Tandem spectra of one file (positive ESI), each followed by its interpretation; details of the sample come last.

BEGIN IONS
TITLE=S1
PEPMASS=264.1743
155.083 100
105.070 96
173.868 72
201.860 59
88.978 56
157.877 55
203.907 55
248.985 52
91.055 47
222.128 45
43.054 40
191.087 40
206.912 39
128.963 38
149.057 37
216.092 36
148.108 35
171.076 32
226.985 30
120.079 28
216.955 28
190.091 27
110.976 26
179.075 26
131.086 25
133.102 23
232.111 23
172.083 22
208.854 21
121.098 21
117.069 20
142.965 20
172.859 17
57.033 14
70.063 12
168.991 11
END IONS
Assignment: Best ion formula, uncertain: C19H22N+. Much of the strong signal is not assigned to this ion.

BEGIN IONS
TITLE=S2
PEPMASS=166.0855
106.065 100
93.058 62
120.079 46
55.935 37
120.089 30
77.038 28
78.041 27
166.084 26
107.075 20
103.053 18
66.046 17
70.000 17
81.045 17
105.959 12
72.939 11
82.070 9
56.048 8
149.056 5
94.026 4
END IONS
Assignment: Likely formula C9H11NO2 ([M+H]+, ion C9H12NO2+).

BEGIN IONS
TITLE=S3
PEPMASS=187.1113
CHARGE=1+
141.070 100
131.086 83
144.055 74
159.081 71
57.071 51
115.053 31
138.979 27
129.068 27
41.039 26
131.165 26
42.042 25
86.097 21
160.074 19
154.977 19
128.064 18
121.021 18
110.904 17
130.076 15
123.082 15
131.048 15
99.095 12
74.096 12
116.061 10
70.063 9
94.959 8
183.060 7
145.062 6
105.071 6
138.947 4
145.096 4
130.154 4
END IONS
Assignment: Losses from the precursor: C2H4 to 159.081, C2H6O to 141.070, C4H8 to 131.048. Low-mass fragments fit 141.070 C11H9+, 131.086 C10H11+, 105.071 C8H9+, 57.071 C4H9+, 41.039 C3H5+. Formula: undetermined. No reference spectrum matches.

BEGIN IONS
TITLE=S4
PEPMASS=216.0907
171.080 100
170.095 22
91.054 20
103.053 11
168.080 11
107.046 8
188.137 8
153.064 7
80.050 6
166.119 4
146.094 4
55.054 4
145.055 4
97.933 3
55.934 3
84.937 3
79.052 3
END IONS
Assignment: Low-mass fragments fit 91.054 C7H7+, 80.050 C5H6N+. Formula: undetermined. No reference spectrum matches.

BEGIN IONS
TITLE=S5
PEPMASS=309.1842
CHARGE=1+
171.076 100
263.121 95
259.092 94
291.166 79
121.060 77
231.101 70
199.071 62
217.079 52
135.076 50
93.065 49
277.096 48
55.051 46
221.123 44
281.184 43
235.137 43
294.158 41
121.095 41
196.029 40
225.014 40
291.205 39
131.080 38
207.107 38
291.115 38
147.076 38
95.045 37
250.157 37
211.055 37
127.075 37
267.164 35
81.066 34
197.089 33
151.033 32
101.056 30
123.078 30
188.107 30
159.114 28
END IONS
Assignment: Best ion formula, uncertain: C21H25O2+. Much of the strong signal is not assigned to this ion.

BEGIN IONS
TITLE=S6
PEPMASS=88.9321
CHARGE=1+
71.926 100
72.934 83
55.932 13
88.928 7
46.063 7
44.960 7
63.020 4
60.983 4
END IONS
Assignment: Likely inorganic or metal-containing ion. (p = 0.80).

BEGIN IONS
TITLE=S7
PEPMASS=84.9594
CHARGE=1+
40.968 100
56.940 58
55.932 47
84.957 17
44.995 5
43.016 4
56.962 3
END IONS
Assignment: Likely inorganic or metal-containing ion. (p = 0.80).

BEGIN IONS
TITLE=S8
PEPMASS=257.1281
104.107 100
242.105 64
229.132 54 C14H17N2O+ (loss of CO)
228.087 35
241.098 21 C14H13N2O2+ (loss of CH4)
187.087 19 C11H11N2O+ (loss of C4H6O)
184.111 19 C13H14N+ (loss of C2H3NO2)
92.049 16 C6H6N+ (loss of C9H11NO2)
109.096 16
200.096 16
147.078 15
112.082 15
197.079 14
257.129 14 C15H17N2O2+ precursor
44.049 14 C2H6N+
214.112 13
94.064 13 C6H8N+ (loss of C9H9NO2)
159.091 12 C10H11N2+ (loss of C5H6O2)
201.142 12
212.072 12
239.115 11
129.066 10 C5H9N2O2+ (loss of C10H8)
195.091 10 C13H11N2+ (loss of C2H6O2)
150.086 10
211.123 10 C14H15N2+ (loss of CH2O2)
212.040 10
96.086 9
240.102 9 C15H14NO2+ (loss of NH3)
159.065 9
43.019 9
89.058 9
211.099 9
135.867 9
196.101 8
159.118 8
167.085 8 C13H11+ (loss of C2H6N2O2)
END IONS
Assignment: Ion formula C15H17N2O2+; adduct and structure open. (p = 0.99).

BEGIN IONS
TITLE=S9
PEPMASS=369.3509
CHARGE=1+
175.146 100
369.350 99 C27H45+ precursor
109.101 73 C8H13+
135.117 65 C10H15+
147.116 58 C11H15+
137.058 53
243.207 49
121.102 46 C9H13+
57.069 46 C4H9+
161.133 42 C12H17+
97.101 40 C7H13+
105.070 38 C8H9+
151.148 37 C11H19+
287.273 36 C21H35+ (loss of C6H10)
55.055 33 C4H7+
163.149 32 C12H19+
203.177 28
262.061 28
121.064 27
111.118 26 C8H15+
233.226 25 C17H29+ (loss of C10H16)
340.971 25
93.069 24 C7H9+
149.131 24 C11H17+
323.922 22
259.239 21
123.117 21 C9H15+
95.085 21 C7H11+
114.068 21
107.087 20
323.121 20
81.069 20 C6H9+
333.218 19
215.174 18
237.108 18
287.202 17
END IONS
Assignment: Best ion formula, uncertain: C27H45+. (p = 0.66).
Possible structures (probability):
Cholesta-3,5-diene, CC(C)CCCC(C)C1CCC2C3CC=C4C=CCCC4(C)C3CCC12C as [M+H]+: 0.09
Cholesterol, CC(C)CCCC(C)C1CCC2C3CC=C4CC(O)CCC4(C)C3CCC12C as [M+H-H2O]+: 0.04
none of these: 0.87

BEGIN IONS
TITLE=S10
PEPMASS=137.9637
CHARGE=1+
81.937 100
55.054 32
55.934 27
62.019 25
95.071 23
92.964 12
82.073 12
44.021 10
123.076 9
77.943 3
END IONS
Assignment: Likely inorganic or metal-containing ion. (p = 0.80).

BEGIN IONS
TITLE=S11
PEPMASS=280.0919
221.017 100 C5H11NaO6P+ (loss of C3H9N)
104.107 52 C5H14NO+ (loss of C3H6NaO5P)
220.062 23
219.009 23
176.983 18
86.098 17
205.041 16
213.039 16
56.965 16
219.072 14
217.860 11
173.093 10
133.063 10
146.980 10
83.083 9
150.948 8
189.910 8
164.828 5
194.992 5
115.081 4
211.088 4
119.085 4
183.874 4
165.016 4
189.055 3
END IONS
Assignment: Tentatively Glycero-3-phosphocholine, C[N+](C)(C)CCOP(=O)([O-])OCC(O)CO (C8H20NO6P, [M+Na]+). Class: Glycerophospholipids. (p = 0.62).
Possible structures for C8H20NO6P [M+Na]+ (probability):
Glycero-3-phosphocholine, C[N+](C)(C)CCOP(=O)([O-])OCC(O)CO: 0.62
beta-glycerylphosphocholine, C[N+](C)(C)CCOP(=O)([O-])OC(CO)CO: 0.09
none of these: 0.29

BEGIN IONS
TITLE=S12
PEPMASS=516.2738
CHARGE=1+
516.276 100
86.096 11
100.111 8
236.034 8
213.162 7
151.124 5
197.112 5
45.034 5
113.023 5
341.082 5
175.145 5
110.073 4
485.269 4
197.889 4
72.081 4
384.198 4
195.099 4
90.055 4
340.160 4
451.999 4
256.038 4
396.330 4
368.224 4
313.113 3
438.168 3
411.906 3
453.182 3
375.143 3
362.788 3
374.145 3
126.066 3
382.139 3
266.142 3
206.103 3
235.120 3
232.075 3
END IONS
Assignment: Low-mass fragments fit 151.124 C9H15N2+, 90.055 C3H8NO2+, 86.096 C5H12N+, 72.081 C4H10N+, 45.034 C2H5O+. Formula: undetermined. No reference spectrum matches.

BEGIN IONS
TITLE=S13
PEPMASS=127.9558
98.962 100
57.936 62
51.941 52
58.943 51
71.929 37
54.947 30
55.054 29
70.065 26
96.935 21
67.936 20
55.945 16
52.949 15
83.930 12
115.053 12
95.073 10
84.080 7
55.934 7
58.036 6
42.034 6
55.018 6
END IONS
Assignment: Likely inorganic or metal-containing ion. (p = 0.80).

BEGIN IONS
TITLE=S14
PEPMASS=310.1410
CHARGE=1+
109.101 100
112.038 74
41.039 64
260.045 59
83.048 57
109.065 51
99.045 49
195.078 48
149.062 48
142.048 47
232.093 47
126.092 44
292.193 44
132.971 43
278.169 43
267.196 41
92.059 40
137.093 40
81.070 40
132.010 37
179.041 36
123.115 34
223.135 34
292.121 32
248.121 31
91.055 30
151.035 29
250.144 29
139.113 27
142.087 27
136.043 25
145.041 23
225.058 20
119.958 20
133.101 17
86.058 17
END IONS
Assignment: Losses from the precursor: C6H6 to 232.093. Low-mass fragments fit 142.087 C7H12NO2+, 133.101 C10H13+, 126.092 C7H12NO+, 109.101 C8H13+, 99.045 C5H7O2+, 81.070 C6H9+, 41.039 C3H5+. Formula: undetermined. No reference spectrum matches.

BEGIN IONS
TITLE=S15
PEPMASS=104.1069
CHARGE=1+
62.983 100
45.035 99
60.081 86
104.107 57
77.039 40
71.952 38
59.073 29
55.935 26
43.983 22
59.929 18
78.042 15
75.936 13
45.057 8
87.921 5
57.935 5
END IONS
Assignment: Ion formula C5H14NO+; adduct and structure open. Much of the strong signal is not assigned to this ion.

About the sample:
Species: Homo sapiens
Instrument: 6545 Q-TOF LC/MS
Study: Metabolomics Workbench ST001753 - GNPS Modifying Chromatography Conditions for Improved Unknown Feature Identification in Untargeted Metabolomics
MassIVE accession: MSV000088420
